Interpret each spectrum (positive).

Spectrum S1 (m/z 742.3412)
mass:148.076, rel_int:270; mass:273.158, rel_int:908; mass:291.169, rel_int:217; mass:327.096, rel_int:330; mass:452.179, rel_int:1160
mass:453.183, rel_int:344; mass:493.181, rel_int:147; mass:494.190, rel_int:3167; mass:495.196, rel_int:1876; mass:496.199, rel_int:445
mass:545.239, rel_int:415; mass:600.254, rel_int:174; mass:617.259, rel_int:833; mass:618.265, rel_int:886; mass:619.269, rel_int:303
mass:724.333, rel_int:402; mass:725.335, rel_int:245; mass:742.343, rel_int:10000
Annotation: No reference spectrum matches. Formula candidates: C39H52NO13+ 0.49. Mass differences fit H2O to 724.333. RT 282 s.

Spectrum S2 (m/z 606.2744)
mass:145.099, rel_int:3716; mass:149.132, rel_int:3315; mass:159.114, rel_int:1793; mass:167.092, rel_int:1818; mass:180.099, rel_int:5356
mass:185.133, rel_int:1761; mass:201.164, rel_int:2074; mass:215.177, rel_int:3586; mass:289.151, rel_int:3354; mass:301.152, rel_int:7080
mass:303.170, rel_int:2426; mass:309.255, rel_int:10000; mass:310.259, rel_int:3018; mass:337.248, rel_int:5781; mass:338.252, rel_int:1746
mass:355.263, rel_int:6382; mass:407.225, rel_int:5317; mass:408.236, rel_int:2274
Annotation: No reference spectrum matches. No formula scored well. Fragments with one fitting formula: 149.132 C11H17+. RT 318 s.

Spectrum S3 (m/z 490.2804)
mass:109.100, rel_int:991, id:C8H13+; mass:119.088, rel_int:1223, id:C6H15S+; mass:133.101, rel_int:1187, id:C10H13+; mass:135.116, rel_int:970, id:C10H15+; mass:147.115, rel_int:1510, id:C11H15+
mass:149.131, rel_int:1901, id:C11H17+; mass:161.132, rel_int:1469, id:C12H17+; mass:195.137, rel_int:955, id:C12H19O2+; mass:201.165, rel_int:1526; mass:203.173, rel_int:1063
mass:215.177, rel_int:2024, id:C16H23+; mass:221.151, rel_int:1119, id:C14H21O2+; mass:243.214, rel_int:1135, id:C15H31S+; mass:247.169, rel_int:1155, id:C16H23O2+; mass:261.183, rel_int:955, id:C17H25O2+
mass:263.200, rel_int:1027, id:C17H27O2+; mass:357.277, rel_int:10000; mass:358.278, rel_int:3071
Annotation: The ion is C24H44NO7S+. RT 311 s.

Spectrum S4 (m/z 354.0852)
mass:106.065, rel_int:643; mass:119.059, rel_int:3418, id:C7H7N2+; mass:122.060, rel_int:356; mass:136.076, rel_int:812, id:C8H10NO+; mass:152.015, rel_int:586, id:C7H6NOS+
mass:204.061, rel_int:759; mass:205.067, rel_int:651, id:C12H13OS+ (loss of C4H2F3N3); mass:236.033, rel_int:10000; mass:236.077, rel_int:335; mass:237.037, rel_int:1095
mass:238.030, rel_int:665; mass:238.093, rel_int:613; mass:252.110, rel_int:448; mass:321.104, rel_int:957
Annotation: Likely Cc1c(OCC(F)(F)F)ccnc1CSc1nc2ccccc2[nH]1 (C16H14F3N3OS, [M+H]+). Class: Benzimidazoles. RT 267 s.
Candidates for C16H14F3N3OS [M+H]+, with the chance of each: Cc1c(OCC(F)(F)F)ccnc1CSc1nc2ccccc2[nH]1 81% | something else 19%

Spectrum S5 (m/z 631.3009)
mass:89.064, rel_int:390; mass:123.045, rel_int:681, id:C7H7O2+; mass:133.085, rel_int:471; mass:134.093, rel_int:321; mass:180.101, rel_int:10000, id:C10H14NO2+
mass:181.105, rel_int:974; mass:301.159, rel_int:351; mass:303.169, rel_int:2490, id:C17H23N2O3+; mass:304.172, rel_int:687; mass:340.151, rel_int:592
mass:342.171, rel_int:2012; mass:343.174, rel_int:419; mass:358.167, rel_int:1137; mass:359.171, rel_int:442; mass:506.219, rel_int:8701, id:C29H32NO7+ (loss of C7H11NO)
mass:507.223, rel_int:2065; mass:508.223, rel_int:728
Annotation: Best ion formula, uncertain: C36H43N2O8+. RT 307 s.

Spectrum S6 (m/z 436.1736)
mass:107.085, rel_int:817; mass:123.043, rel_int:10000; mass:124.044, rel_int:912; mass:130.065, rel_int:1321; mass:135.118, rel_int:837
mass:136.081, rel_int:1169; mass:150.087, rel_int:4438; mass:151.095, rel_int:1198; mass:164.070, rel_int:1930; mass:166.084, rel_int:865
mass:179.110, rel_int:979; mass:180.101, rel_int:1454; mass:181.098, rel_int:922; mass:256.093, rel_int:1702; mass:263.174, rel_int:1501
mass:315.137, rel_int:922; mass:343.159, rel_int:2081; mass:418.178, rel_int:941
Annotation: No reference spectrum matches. No formula scored well. Fragments with one fitting formula: 135.118 C10H15+, 130.065 C9H8N+. RT 281 s.

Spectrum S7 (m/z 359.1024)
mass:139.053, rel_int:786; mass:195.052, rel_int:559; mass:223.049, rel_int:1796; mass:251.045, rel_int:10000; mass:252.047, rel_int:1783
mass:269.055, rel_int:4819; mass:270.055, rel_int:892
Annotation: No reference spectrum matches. Formula candidates: C18H16FN2O5+ 0.09. RT 270 s.

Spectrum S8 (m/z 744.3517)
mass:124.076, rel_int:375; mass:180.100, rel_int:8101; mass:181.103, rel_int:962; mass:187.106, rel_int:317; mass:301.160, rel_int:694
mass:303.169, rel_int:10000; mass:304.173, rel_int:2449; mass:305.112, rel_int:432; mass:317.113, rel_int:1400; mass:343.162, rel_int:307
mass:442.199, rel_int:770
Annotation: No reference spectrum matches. No formula scored well. RT 256 s.

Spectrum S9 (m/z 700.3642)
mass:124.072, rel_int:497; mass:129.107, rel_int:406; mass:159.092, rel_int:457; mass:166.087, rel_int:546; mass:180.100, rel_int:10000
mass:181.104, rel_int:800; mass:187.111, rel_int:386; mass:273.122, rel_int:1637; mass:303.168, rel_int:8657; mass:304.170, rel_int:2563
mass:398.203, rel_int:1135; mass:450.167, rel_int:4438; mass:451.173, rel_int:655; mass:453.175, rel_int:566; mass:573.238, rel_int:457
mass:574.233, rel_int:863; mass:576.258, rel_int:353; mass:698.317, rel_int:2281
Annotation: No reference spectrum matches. Formula candidates: C42H49F3N3O3+ 0.84. If right, neutral C42H48F3N3O3, [M+H]+. If C42H49F3N3O3+: fragments: 574.233 C33H31F3N3O3+, 573.238 C34H32F3N2O3+, 129.107 C8H14F+. RT 256 s.

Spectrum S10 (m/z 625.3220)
mass:133.087, rel_int:1523; mass:148.072, rel_int:1572, id:C4H10N3O3+; mass:177.110, rel_int:1748; mass:180.100, rel_int:10000; mass:181.101, rel_int:1508
mass:182.080, rel_int:1652, id:C9H12NO3+; mass:299.131, rel_int:1420; mass:301.150, rel_int:3359, id:C12H21N4O5+; mass:303.169, rel_int:2896, id:C17H23N2O3+; mass:327.125, rel_int:1467, id:C20H15N4O+
mass:343.160, rel_int:1499, id:C14H23N4O6+; mass:377.169, rel_int:5908; mass:466.234, rel_int:2406; mass:467.237, rel_int:2133, id:C23H35N2O8+ (loss of C10H10N2); mass:468.207, rel_int:1860
mass:500.235, rel_int:4539, id:C26H34N3O7+ (loss of C7H11NO); mass:501.240, rel_int:2413, id:C30H33N2O5+ (loss of C3H12N2O3); mass:502.241, rel_int:1443
Annotation: Best ion formula, uncertain: C33H45N4O8+. This ion alone may not settle the call. RT 277 s.

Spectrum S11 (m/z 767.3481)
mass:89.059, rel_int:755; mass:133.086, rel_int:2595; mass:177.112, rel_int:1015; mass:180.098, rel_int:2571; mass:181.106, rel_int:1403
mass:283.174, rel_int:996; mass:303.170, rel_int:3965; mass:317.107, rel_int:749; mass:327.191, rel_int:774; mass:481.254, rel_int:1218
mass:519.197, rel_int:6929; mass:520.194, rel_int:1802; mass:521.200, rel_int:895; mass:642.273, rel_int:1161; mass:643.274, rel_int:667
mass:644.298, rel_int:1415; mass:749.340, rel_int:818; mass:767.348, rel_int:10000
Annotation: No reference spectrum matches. No formula scored well. Mass differences fit H2O to 749.340. Fragments with one fitting formula: 89.059 C4H9O2+. RT 254 s.

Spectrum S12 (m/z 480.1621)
mass:123.044, rel_int:10000, id:C7H7O2+; mass:124.048, rel_int:759; mass:165.054, rel_int:421, id:C9H9O3+; mass:175.062, rel_int:495; mass:176.069, rel_int:2312, id:C10H10NO2+
mass:194.080, rel_int:2004, id:C10H12NO3+; mass:218.079, rel_int:352; mass:282.073, rel_int:522, id:C16H12NO4+ (loss of C10H14O4); mass:298.104, rel_int:2001; mass:299.108, rel_int:446
mass:316.112, rel_int:733, id:C24H14N+ (loss of C2H12O8); mass:340.114, rel_int:991; mass:358.124, rel_int:1025; mass:380.326, rel_int:1375; mass:381.333, rel_int:347
mass:398.337, rel_int:484; mass:462.148, rel_int:571; mass:480.159, rel_int:945, id:C26H26NO8+ precursor
Annotation: C26H26NO8+; most likely C26H25NO8 as [M+H]+. No structure assigned. RT 283 s.

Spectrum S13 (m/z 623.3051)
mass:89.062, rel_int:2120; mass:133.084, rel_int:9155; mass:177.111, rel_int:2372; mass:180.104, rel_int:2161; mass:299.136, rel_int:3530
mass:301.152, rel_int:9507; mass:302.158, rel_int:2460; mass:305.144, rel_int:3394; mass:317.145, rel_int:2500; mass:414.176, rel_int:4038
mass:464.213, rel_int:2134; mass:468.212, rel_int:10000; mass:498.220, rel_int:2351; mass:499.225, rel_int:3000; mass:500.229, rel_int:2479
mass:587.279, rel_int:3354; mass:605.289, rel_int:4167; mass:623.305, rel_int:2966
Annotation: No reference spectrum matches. No formula scored well. RT 295 s.

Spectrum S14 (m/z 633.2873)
mass:133.084, rel_int:956; mass:136.076, rel_int:997, id:C8H10NO+; mass:167.087, rel_int:864; mass:180.101, rel_int:2720, id:C10H14NO2+; mass:303.165, rel_int:680, id:C12H23N4O5+
mass:343.126, rel_int:1318; mass:345.135, rel_int:1011; mass:376.163, rel_int:759, id:C22H22N3O3+; mass:450.198, rel_int:3728; mass:451.207, rel_int:1151
mass:465.225, rel_int:3154; mass:466.225, rel_int:2194; mass:491.201, rel_int:806, id:C29H31O7+ (loss of C5H10N4O); mass:508.203, rel_int:10000, id:C27H30N3O7+ (loss of C7H11NO); mass:509.211, rel_int:9902, id:C29H33O8+ (loss of C5H8N4)
mass:510.217, rel_int:4707; mass:511.218, rel_int:1951; mass:633.286, rel_int:3301, id:C34H41N4O8+ precursor
Annotation: Best ion formula, uncertain: C34H41N4O8+. RT 257 s.

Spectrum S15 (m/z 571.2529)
mass:86.094, rel_int:542; mass:130.065, rel_int:3103, id:C9H8N+; mass:131.068, rel_int:698; mass:138.089, rel_int:514; mass:140.021, rel_int:423
mass:180.101, rel_int:2612, id:C10H14NO2+; mass:181.104, rel_int:889; mass:229.097, rel_int:431, id:C13H13N2O2+; mass:245.128, rel_int:467, id:C14H17N2O2+; mass:299.102, rel_int:1818, id:C16H15N2O4+
mass:302.163, rel_int:411, id:C20H20N3+; mass:303.173, rel_int:933, id:C22H23O+; mass:317.111, rel_int:10000, id:C16H17N2O5+; mass:318.115, rel_int:1009; mass:318.147, rel_int:506, id:C21H20NO2+
mass:343.166, rel_int:598; mass:395.184, rel_int:463; mass:457.200, rel_int:446
Annotation: Best ion formula, uncertain: C32H35N4O6+. This scan alone may not settle the call. RT 265 s.

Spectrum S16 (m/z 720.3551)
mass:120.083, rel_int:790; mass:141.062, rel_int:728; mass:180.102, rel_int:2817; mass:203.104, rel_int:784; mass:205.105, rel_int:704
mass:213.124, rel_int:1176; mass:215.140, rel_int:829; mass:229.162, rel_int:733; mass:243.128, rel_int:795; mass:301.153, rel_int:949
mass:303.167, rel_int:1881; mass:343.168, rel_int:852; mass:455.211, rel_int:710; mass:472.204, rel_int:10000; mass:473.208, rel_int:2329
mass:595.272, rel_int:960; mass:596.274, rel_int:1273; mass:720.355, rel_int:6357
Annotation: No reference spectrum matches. Formula candidates: C32H59NNaO13S+ 0.10. RT 257 s.

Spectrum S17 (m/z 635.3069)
mass:148.116, rel_int:337; mass:166.082, rel_int:513, id:C4H12N3O4+; mass:180.099, rel_int:2534; mass:223.104, rel_int:823, id:C6H15N4O5+; mass:255.151, rel_int:350
mass:301.154, rel_int:643, id:C17H21N2O3+; mass:303.169, rel_int:1216, id:C17H23N2O3+; mass:330.155, rel_int:577, id:C15H24NO7+; mass:343.125, rel_int:483; mass:344.125, rel_int:323
mass:345.141, rel_int:10000; mass:346.144, rel_int:2230; mass:347.144, rel_int:337; mass:356.142, rel_int:417, id:C15H22N3O7+; mass:357.137, rel_int:650, id:C14H21N4O7+
mass:510.220, rel_int:1564, id:C27H32N3O7+ (loss of C7H11NO); mass:513.191, rel_int:313; mass:514.209, rel_int:383
Annotation: C34H43N4O8+; most likely C34H42N4O8 as [M+H]+. No structure assigned. RT 323 s.

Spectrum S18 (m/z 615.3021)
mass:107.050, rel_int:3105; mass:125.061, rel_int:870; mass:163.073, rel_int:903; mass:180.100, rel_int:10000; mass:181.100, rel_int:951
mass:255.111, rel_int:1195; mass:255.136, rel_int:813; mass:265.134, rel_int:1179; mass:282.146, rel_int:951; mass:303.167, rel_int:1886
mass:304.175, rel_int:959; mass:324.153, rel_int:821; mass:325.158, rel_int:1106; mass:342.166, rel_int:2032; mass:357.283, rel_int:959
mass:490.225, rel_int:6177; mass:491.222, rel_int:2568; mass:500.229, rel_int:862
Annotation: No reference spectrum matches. No formula scored well. Fragments with one fitting formula: 125.061 C7H9O2+. RT 321 s.

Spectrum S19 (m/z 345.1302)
mass:91.057, rel_int:388; mass:105.033, rel_int:1050, id:C7H5O+; mass:119.050, rel_int:554, id:C8H7O+; mass:121.101, rel_int:319; mass:123.044, rel_int:10000, id:C7H7O2+
mass:124.049, rel_int:530; mass:137.058, rel_int:326; mass:143.084, rel_int:305; mass:145.066, rel_int:533, id:C10H9O+; mass:163.073, rel_int:537
mass:165.053, rel_int:1885, id:C9H9O3+ (loss of C10H12O3); mass:181.101, rel_int:433, id:C14H13+ (loss of C5H8O6); mass:194.035, rel_int:312; mass:215.024, rel_int:305; mass:228.086, rel_int:339
mass:253.145, rel_int:312
Annotation: Best ion formula, uncertain: C19H21O6+. RT 290 s.

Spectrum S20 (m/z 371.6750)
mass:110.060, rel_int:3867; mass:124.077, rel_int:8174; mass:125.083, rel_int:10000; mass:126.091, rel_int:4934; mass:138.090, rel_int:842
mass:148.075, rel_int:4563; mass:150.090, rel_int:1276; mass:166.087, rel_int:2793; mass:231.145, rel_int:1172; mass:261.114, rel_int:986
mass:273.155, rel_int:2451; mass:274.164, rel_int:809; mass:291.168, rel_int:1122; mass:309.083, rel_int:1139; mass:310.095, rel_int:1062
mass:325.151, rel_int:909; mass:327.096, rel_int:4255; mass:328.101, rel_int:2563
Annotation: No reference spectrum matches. No formula scored well. Fragments with one fitting formula: 124.077 C7H10NO+. RT 281 s.

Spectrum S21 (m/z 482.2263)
mass:107.048, rel_int:746, id:C7H7O+; mass:124.075, rel_int:4648, id:C7H10NO+; mass:166.086, rel_int:4792, id:C9H12NO2+; mass:180.102, rel_int:4839, id:C10H14NO2+; mass:226.110, rel_int:790
mass:270.142, rel_int:703, id:C12H20N3O4+; mass:271.145, rel_int:1460; mass:291.170, rel_int:724, id:C16H23N2O3+ (loss of C10H9NO3); mass:299.137, rel_int:3650, id:C17H19N2O3+ (loss of C9H13NO3); mass:326.188, rel_int:1182
mass:330.156, rel_int:2151; mass:331.162, rel_int:3042, id:C18H23N2O4+ (loss of C8H9NO2); mass:354.211, rel_int:870; mass:358.151, rel_int:7661; mass:359.158, rel_int:10000, id:C19H23N2O5+ (loss of C7H9NO)
mass:360.159, rel_int:1700; mass:419.245, rel_int:826; mass:482.221, rel_int:955
Annotation: C26H32N3O6+; most likely C26H31N3O6 as [M+H]+. No structure assigned. RT 279 s.

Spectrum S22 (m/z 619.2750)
mass:177.111, rel_int:636; mass:180.104, rel_int:1938; mass:274.143, rel_int:797, id:C16H20NO3+; mass:299.148, rel_int:553; mass:311.104, rel_int:1355
mass:312.102, rel_int:577, id:C21H14NO2+; mass:329.112, rel_int:10000, id:C17H17N2O5+; mass:330.116, rel_int:2285; mass:343.158, rel_int:511; mass:347.122, rel_int:481
mass:373.168, rel_int:623; mass:464.221, rel_int:553; mass:465.227, rel_int:486; mass:466.192, rel_int:481, id:C25H28N3O6+ (loss of C8H11NO2); mass:476.177, rel_int:738, id:C26H26N3O6+ (loss of C7H13NO2)
mass:494.191, rel_int:4622; mass:495.197, rel_int:1230, id:C28H31O8+ (loss of C5H8N4); mass:619.276, rel_int:3928, id:C33H39N4O8+ precursor
Annotation: C33H39N4O8+; most likely C33H38N4O8 as [M+H]+. No structure assigned. This scan alone may not settle the call. RT 278 s.

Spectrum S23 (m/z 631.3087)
mass:133.063, rel_int:839; mass:136.073, rel_int:902, id:C6H11NNaO+; mass:155.070, rel_int:754, id:C8H11O3+; mass:180.100, rel_int:2952; mass:181.113, rel_int:789
mass:202.082, rel_int:3376; mass:204.062, rel_int:1656; mass:243.181, rel_int:705; mass:254.042, rel_int:895; mass:303.176, rel_int:916
mass:325.151, rel_int:2234; mass:326.156, rel_int:712; mass:327.132, rel_int:1881; mass:329.147, rel_int:10000; mass:330.142, rel_int:1212
mass:343.163, rel_int:1438; mass:344.163, rel_int:1057; mass:631.316, rel_int:1234, id:C33H44N4NaO7+ precursor
Annotation: C33H44N4NaO7+; most likely C33H44N4O7 as [M+Na]+. No structure assigned. This ion alone may not settle the call. RT 281 s.

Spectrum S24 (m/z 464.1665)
mass:107.048, rel_int:8145, id:C7H7O+; mass:123.043, rel_int:10000, id:C7H7O2+; mass:136.040, rel_int:1364, id:C7H6NO2+; mass:176.070, rel_int:4246, id:C10H10NO2+; mass:180.101, rel_int:1958, id:C10H14NO2+
mass:194.078, rel_int:2213; mass:195.081, rel_int:1471, id:C14H11O+; mass:218.079, rel_int:1069, id:C12H12NO3+; mass:236.095, rel_int:1075; mass:282.109, rel_int:2825
mass:298.102, rel_int:1194; mass:300.106, rel_int:1267, id:C13H18NO7+ (loss of C13H8); mass:306.109, rel_int:917; mass:324.117, rel_int:1245; mass:358.127, rel_int:2314, id:C19H20NO6+ (loss of C7H6O)
mass:446.154, rel_int:2100, id:C26H24NO6+ (loss of H2O); mass:447.161, rel_int:1409; mass:464.163, rel_int:3096
Annotation: C26H26NO7+; most likely C26H25NO7 as [M+H]+. No structure assigned. RT 300 s.

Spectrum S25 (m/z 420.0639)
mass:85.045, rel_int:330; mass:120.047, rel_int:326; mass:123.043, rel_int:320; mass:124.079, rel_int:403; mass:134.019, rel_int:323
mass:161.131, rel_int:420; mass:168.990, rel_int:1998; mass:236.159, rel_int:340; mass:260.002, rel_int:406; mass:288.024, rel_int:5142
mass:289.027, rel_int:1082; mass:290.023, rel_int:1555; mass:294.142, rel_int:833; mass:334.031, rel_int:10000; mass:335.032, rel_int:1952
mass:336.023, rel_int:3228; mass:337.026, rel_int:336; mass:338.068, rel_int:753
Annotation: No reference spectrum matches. Formula candidates: C15H16F2N3O7S+ 0.12. Mass differences fit C5H8O4 to 288.024. RT 290 s.

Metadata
Listed for the study as a whole: Homo sapiens, Bacteria
Acquired on: Orbitrap Fusion
Preparation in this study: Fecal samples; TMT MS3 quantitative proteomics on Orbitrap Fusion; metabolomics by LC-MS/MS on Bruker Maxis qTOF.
Study: UC Severity Multiomics MSV000082094
